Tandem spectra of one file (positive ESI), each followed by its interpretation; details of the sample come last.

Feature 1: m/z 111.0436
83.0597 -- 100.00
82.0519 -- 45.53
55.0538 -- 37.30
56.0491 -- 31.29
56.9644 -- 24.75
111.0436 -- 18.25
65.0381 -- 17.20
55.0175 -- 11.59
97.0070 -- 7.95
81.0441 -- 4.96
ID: Tentative composition C6H7O2+. Some main peaks are unassigned, so the spectrum may be mixed. Retention time: 88 s.

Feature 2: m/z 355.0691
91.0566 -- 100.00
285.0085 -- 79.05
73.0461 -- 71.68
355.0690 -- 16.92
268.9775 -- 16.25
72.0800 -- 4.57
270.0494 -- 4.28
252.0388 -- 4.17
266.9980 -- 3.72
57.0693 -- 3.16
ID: Likely siloxane background ion. Retention time: 91 s.

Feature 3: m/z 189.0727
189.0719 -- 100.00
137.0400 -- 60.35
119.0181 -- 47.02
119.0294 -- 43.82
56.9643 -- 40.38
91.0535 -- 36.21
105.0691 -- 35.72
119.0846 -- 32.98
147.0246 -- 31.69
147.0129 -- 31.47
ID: Neutral losses: C3H6 to 147.0246. Small ions: 105.0691 C8H9+, 91.0535 C7H7+. No formula scored well. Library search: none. Retention time: 90 s.

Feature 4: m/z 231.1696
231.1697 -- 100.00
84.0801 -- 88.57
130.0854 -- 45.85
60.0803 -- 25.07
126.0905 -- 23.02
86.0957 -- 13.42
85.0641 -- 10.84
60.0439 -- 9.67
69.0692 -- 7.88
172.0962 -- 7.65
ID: [M]+ of C11H23N2O3, probably (5-acetamido-5-carboxypentyl)-trimethylazanium, CC(=O)NC(CCCC[N+](C)(C)C)C(=O)O. Retention time: 90 s.
Possible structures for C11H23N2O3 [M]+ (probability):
(5-acetamido-5-carboxypentyl)-trimethylazanium, CC(=O)NC(CCCC[N+](C)(C)C)C(=O)O, p=0.74
not listed, p=0.26
Peak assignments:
60.0439: C2H6NO+
60.0803: C3H10N+ protonated trimethylamine
69.0692: C5H9+
84.0801: C5H10N+
85.0641: C5H9O+
86.0957: C5H12N+
126.0905: C7H12NO+
130.0854: C6H12NO2+
172.0962: C8H14NO3+ (piece *CCCCC(NC(C)=O)C(=O)O)
231.1697: C11H23N2O3+ (precursor)

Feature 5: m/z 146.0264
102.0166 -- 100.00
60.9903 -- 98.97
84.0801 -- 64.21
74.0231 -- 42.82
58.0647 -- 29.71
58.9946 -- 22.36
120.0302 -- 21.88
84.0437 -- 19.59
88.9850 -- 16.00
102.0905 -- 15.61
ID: Ion formula C5H8NO2S+; adduct and structure open. A better scan would help confirm this. Some main peaks are unassigned, so the spectrum may be mixed. Retention time: 90 s.

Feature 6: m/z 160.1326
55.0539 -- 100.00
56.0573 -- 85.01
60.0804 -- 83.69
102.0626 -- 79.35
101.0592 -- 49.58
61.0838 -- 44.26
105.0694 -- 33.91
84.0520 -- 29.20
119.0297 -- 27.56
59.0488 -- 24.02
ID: Ion formula C8H18NO2+; adduct and structure open. Some main peaks are unassigned, so the spectrum may be mixed. Retention time: 89 s.

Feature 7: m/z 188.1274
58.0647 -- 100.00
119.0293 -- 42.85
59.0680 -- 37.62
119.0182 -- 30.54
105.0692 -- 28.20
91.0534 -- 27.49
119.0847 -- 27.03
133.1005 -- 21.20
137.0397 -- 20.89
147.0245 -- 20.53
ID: Tentative composition C9H18NO3+. Some main peaks are unassigned, so the spectrum may be mixed. Retention time: 88 s.

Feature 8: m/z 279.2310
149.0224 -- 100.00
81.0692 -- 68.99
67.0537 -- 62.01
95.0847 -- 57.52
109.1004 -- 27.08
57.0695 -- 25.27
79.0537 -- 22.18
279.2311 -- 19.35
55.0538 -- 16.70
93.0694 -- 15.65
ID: Ion formula C18H31O2+; adduct and structure open. Likely class: Fatty Acyls. Retention time: 89 s.
Peak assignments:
55.0538: C4H7+
57.0695: C4H9+
67.0537: C5H7+
79.0537: C6H7+
81.0692: C6H9+
93.0694: C7H9+
95.0847: C7H11+
109.1004: C8H13+
279.2311: C18H31O2+ (precursor)

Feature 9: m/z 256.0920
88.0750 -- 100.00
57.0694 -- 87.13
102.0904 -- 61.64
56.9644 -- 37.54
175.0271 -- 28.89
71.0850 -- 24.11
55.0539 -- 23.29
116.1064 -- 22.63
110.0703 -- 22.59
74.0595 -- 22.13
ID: Tentative composition C10H14N3O5+. The call may need more than this one scan. Retention time: 91 s.
Peak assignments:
55.0539: C4H7+
57.0694: C4H9+
71.0850: C5H11+
74.0595: C3H8NO+
88.0750: C4H10NO+
110.0703: C5H8N3+

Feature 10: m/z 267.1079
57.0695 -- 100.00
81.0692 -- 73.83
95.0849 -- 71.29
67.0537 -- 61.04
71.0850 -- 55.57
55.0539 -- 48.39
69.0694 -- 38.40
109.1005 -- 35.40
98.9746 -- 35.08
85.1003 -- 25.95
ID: Tentatively O=C1CCC(C(=O)NC(Cc2cnc[nH]2)C(=O)O)N1 or a related isomer (C11H14N4O4, [M+H]+). Likely class: Carboxylic acids and derivatives. A better scan would help confirm this. Retention time: 89 s.
Possible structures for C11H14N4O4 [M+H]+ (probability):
O=C1CCC(C(=O)NC(Cc2cnc[nH]2)C(=O)O)N1, p=0.38
not listed, p=0.62
Peak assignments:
55.0539: C4H7+
57.0695: C4H9+
67.0537: C5H7+
69.0694: C5H9+
71.0850: C5H11+
81.0692: C6H9+
95.0849: C7H11+
109.1005: C8H13+

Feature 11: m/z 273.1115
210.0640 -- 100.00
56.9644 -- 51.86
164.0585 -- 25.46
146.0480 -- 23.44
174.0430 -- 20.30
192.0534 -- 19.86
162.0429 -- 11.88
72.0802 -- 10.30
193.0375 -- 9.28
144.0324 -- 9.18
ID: Probably not a sample metabolite as such: calcium adduct ion, CaC10H21N2O4+. Retention time: 92 s.

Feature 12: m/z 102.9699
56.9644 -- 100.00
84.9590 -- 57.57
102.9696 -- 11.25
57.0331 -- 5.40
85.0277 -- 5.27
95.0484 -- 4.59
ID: Probably not a sample metabolite as such: calcium adduct ion, CaCH3O3+. Retention time: 89 s.

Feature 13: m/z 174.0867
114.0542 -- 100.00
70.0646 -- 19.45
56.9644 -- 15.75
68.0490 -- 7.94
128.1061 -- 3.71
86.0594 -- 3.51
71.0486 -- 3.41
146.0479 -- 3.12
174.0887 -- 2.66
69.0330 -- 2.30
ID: Tentative composition C6H12N3O3+. Retention time: 91 s.
Possible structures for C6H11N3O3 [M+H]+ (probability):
2-oxoarginine, N=C(N)NCCCC(=O)C(=O)O, p=0.33
not listed, p=0.67
Peak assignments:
68.0490: C4H6N+
70.0646: C4H8N+
114.0542: C5H8NO2+

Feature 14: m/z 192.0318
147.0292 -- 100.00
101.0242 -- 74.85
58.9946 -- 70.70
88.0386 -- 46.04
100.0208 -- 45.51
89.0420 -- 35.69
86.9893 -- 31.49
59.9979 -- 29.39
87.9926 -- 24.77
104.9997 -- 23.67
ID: Likely formula C6H9NO4S ([M+H]+, ion C6H10NO4S+). Retention time: 89 s.
Possible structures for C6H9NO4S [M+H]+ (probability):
2-methyl-1,3-thiazolidine-2,4-dicarboxylic acid, CC1(C(=O)O)NC(C(=O)O)CS1, p=0.27
2-(carboxymethyl)-1,3-thiazolidine-4-carboxylic acid, O=C(O)CC1NC(C(=O)O)CS1, p=0.09
thiomorpholine-3,5-dicarboxylic acid, O=C(O)C1CSCC(C(=O)O)N1, p=0.08
not listed, p=0.56
Peak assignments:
58.9946: C2H3S+
86.9893: C3H3OS+
88.0386: C3H6NO2+
89.0420: C4H9S+
100.0208: C4H6NS+
104.9997: C3H5O2S+

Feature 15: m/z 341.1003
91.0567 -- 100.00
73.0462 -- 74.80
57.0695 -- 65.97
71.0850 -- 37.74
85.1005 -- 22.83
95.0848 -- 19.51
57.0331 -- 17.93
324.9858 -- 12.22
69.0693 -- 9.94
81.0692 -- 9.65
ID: Small ions: 95.0848 C7H11+, 85.1005 C6H13+, 81.0692 C6H9+, 71.0850 C5H11+, 69.0693 C5H9+, 57.0695 C4H9+, 57.0331 C3H5O+. No formula scored well. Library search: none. Retention time: 89 s.

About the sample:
Source: Homo sapiens
Mass spectrometer: Orbitrap Fusion Lumos
Group: suite 2 material C
Material: plasma (NIST RM 8231 suite)
Extract: cold ethanol protein precipitation
Method: C18 HSS T3, positive mode
Data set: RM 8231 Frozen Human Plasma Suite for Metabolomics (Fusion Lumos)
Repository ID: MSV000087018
